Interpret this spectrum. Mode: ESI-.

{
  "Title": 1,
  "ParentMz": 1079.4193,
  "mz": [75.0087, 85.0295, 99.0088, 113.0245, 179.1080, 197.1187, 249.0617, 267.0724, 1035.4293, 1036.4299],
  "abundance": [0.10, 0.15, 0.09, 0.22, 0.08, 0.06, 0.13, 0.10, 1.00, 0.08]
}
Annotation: Precursor loses CO2 to 1035.4293. Small ions: 113.0245 C5H5O3-, 99.0088 C4H3O3-, 85.0295 C4H5O2-, 75.0087 C2H3O3-. Often a marker: 113.0245 (hexuronic acid or hexose fragment); isomers are possible. No confident formula. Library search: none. Collision energy 27.5.

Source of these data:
Species named by the depositors: Glycine max
Mass spectrometer: Q Exactive
Study: Reference metabolome of Glycine max, several tissues, redundant spectra removed
